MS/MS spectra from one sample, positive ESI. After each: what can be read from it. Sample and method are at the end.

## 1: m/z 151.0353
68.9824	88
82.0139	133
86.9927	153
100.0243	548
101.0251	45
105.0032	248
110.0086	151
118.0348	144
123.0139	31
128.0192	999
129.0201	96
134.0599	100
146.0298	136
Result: Likely magnesium adduct ion: MgC5H7N2O2+. Retention 0.2 min.

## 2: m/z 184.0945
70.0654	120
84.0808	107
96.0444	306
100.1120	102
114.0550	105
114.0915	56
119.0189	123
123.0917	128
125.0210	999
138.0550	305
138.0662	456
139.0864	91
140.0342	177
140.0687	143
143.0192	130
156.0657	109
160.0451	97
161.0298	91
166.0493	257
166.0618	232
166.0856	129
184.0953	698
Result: Tentatively Carnitine, C[N+](C)(C)CC(O)CC(=O)O (C7H15NO3, [M+Na]+). Retention 0.3 min.

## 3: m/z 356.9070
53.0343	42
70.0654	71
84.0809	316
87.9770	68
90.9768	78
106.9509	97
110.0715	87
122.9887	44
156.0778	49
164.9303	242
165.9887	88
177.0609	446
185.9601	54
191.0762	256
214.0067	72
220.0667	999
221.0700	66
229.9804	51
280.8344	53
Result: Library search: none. No formula scored well. Fragments with one fitting formula: 84.0809 C5H10N+, 70.0654 C4H8N+. Commonly read as 84.0809 (lysine or pipecolate immonium), though other structures fit. Retention 0.2 min.

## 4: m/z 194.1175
58.0655	163	C3H8N+
107.0492	15
135.0440	633	C8H7O2+ (C3H9N lost)
136.0470	19
194.1174	999	C11H16NO2+ (precursor)
Result: Tentatively (4-carboxyphenyl)methyl-trimethylazanium, C[N+](C)(C)Cc1ccc(C(=O)O)cc1 (C11H16NO2, [M]+). Retention 0.1 min.
Candidates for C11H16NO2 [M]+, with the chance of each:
(4-carboxyphenyl)methyl-trimethylazanium, C[N+](C)(C)Cc1ccc(C(=O)O)cc1 0.58
(3-carboxyphenyl)methyl-trimethylazanium, C[N+](C)(C)Cc1cccc(C(=O)O)c1 0.06
other 0.36

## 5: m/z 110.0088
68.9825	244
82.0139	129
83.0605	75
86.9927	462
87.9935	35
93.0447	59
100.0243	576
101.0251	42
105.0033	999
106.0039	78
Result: Likely magnesium adduct ion: MgC3H4NO2+. Retention 0.2 min.

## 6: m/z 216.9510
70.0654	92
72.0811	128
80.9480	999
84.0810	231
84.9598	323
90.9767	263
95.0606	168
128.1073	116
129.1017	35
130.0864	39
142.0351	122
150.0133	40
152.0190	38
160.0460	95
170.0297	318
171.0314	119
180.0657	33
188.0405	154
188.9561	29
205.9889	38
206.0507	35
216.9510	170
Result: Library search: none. No formula scored well. Retention 0.2 min.

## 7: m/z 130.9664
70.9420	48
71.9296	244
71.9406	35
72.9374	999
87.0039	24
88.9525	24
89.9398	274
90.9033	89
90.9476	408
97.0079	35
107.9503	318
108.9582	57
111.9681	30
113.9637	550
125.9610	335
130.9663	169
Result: Likely inorganic or metal-containing ion. Retention 0.0 min.

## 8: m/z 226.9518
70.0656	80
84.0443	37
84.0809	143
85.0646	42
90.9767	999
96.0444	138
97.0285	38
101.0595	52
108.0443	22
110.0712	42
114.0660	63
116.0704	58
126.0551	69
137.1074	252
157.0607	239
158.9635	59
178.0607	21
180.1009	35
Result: Likely salt cluster ion: C3HO4F3Na3+. Retention 0.3 min.

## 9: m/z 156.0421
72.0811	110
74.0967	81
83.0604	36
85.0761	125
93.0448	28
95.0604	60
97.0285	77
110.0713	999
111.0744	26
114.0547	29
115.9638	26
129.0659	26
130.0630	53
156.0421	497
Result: Likely inorganic or metal-containing ion. This scan alone may not settle the call. Retention 0.2 min.

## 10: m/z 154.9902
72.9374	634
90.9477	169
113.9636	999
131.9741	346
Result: Likely inorganic or metal-containing ion. Retention 0.1 min.

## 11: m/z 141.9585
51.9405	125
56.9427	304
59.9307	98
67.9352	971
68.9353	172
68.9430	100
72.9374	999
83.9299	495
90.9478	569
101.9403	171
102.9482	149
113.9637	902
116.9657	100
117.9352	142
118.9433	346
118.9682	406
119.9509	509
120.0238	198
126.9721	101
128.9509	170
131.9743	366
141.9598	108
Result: Likely inorganic or metal-containing ion. Retention 0.0 min.

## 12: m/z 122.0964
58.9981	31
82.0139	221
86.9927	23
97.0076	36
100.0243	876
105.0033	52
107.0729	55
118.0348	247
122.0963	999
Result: Tentative composition C8H12N+. Much of the strong signal is not assigned to this ion. Retention 0.2 min.

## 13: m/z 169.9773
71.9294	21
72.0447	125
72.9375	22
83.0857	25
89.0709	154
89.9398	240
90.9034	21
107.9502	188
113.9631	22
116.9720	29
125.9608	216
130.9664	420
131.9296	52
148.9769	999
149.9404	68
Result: Likely inorganic or metal-containing ion. Retention 0.1 min.

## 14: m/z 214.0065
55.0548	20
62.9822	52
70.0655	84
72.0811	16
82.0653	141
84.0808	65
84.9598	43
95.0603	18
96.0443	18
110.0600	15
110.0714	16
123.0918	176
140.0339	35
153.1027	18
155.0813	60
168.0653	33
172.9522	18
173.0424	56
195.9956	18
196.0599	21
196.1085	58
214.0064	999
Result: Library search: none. No formula scored well. Retention 0.3 min.

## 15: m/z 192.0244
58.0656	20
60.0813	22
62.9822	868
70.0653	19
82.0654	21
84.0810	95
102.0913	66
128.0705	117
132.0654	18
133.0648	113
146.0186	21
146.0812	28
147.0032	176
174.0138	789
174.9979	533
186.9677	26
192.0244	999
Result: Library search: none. No formula scored well. Precursor loses NH3 to 174.9979, H2O to 174.0138, CH3NO to 147.0032, C5H7NO3 to 62.9822. Retention 0.3 min.

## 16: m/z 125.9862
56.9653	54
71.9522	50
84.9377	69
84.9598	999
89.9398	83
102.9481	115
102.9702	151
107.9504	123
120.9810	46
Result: Likely inorganic or metal-containing ion. Retention 0.1 min.

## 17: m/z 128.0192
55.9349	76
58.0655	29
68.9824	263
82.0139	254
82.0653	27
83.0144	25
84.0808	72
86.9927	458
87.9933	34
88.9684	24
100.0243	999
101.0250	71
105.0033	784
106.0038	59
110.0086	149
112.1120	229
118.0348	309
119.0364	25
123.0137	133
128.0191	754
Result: Likely magnesium adduct ion: MgC3H6NO3+. Retention 0.2 min.

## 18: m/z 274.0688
70.0655	409	C4H8N+
82.0652	67	C5H8N+
84.0808	999	C5H10N+
100.0757	71	C5H10NO+
112.0866	77
112.9998	108	C3H6KO2+
114.0664	310
116.0708	97
121.0281	126	C7H5O2+
128.0706	127	C6H10NO2+
129.1030	77
130.0865	493	C6H12NO2+
158.0927	77
159.0276	127
162.0636	88
175.1189	130
183.1125	289
197.0442	85
213.1228	114
214.0058	303
228.1343	73
274.0676	547	C9H17KNO6+ (precursor)
Result: [M+K]+ of C9H17NO6; a weak lead is Methyl 2-acetamido-2-deoxy-glucopyranoside, COC1OC(CO)C(O)C(O)C1NC(C)=O or something close to it. Another ion of the same compound would help confirm this. Retention 0.3 min.

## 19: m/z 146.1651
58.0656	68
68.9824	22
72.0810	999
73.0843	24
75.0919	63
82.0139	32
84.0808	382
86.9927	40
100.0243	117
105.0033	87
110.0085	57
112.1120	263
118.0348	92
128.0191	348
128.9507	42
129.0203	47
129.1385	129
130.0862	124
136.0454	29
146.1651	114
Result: Best structure, with high confidence: spermidine, NCCCCNCCCN (C7H19N3, [M+H]+). Retention 0.2 min.

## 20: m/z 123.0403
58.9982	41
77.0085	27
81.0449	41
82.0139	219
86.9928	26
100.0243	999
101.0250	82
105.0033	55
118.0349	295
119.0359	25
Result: Likely magnesium adduct ion: MgC4H7N2O+. Retention 0.2 min.

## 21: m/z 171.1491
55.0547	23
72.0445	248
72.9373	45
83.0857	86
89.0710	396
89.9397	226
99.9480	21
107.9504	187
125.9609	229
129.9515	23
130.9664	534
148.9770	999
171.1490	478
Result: Tentative composition C9H19N2O+. Much of the strong signal is not assigned to this ion. Retention 0.2 min.

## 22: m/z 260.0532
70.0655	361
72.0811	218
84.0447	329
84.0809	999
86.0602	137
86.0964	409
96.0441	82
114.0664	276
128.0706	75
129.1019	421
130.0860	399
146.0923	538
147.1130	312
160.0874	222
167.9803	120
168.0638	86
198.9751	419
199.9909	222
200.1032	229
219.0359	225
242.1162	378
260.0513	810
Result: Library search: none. No formula scored well. Fragments with one fitting formula: 96.0441 C5H6NO+, 86.0602 C4H8NO+, 84.0447 C4H6NO+, 72.0811 C4H10N+, 70.0655 C4H8N+. Commonly read as 84.0447 (glutamate or glutamine fragment), 70.0655 (proline immonium), though other structures fit. Retention 0.3 min.

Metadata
Organism or sample type: Rattus
Instrument: Q Exactive
Preparation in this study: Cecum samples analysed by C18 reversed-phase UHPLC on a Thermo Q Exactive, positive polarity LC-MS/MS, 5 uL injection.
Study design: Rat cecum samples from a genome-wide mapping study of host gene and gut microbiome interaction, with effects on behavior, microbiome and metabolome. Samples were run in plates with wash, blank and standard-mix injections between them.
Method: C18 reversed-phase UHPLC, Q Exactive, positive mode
Material: cecum
Project: SEED - Rat Cecum
